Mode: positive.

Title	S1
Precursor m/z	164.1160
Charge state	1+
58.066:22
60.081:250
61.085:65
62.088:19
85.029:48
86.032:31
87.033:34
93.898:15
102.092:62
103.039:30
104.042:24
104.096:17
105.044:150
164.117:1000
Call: Mass differences fit C3H9N to 105.044. Observed at 709 s.

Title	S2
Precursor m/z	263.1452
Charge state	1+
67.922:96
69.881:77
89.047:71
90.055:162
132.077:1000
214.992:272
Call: Likely Creatine, CN(CC(=O)O)C(=N)N (C4H9N3O2, [2M+H]+). Class: Carboxylic acids and derivatives. Another ion of the same compound would help confirm this. Observed at 722 s.
Assigned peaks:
132.077 C4H10N3O2+
90.055 C3H8NO2+

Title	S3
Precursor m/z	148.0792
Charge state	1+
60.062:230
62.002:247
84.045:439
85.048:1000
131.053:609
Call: The ion is C5H11N2O3+. The selected precursor is its M+1 isotope peak. Observed at 730 s.

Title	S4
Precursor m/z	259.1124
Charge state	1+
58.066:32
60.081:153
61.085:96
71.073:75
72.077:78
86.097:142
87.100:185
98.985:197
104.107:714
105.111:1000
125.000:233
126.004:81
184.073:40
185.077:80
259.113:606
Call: The ion is C8H21NO6P+. Class: Glycerophospholipids. The selected precursor is its M+1 isotope peak. Observed at 754 s.

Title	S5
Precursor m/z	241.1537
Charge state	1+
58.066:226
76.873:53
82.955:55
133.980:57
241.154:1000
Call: Tentative composition C12H21N2O3+. Observed at 746 s.
Assigned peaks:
241.154 C12H21N2O3+ (precursor)
58.066 C3H8N+

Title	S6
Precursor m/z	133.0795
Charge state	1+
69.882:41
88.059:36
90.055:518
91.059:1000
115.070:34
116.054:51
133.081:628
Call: The ion is C4H10N3O2+. The selected precursor is its M+1 isotope peak. Observed at 721 s.

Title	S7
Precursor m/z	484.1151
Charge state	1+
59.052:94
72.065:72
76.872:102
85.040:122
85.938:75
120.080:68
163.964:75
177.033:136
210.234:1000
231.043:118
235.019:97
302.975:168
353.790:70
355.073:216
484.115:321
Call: Mass differences fit C5H7NO3 to 355.073. Observed at 754 s.

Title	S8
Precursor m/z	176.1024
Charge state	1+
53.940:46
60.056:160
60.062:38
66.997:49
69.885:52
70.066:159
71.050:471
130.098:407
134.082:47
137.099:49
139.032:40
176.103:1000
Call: Tentatively 5-Guanidino-2-hydroxypentanoic acid, N=C(N)NCCCC(O)C(=O)O (C6H13N3O3, [M+H]+). Observed at 756 s.
Assigned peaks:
176.103 C6H14N3O3+ (precursor)
130.098 C5H12N3O+ (loss of CH2O2)
71.050 C4H7O+
70.066 C4H8N+
Possible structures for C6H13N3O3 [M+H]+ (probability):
5-Guanidino-2-hydroxypentanoic acid, N=C(N)NCCCC(O)C(=O)O: 61%
something else: 39%

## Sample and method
Organism or sample type: Mus musculus
MS platform: Thermo Q Exactive Orbitrap
Health: oxygen-induced retinopathy
Treatment: vehicle (PBS)
Material: retina
Strain: C57BL/6J
Time: postnatal day 17
Sample metadata: chromatography: HILIC; SeQuant ZIC-pHILIC (150 x 2.1mm, 5um)
Project: Exogenous L-serine supply protects against retinopathy of prematurity in a murine model
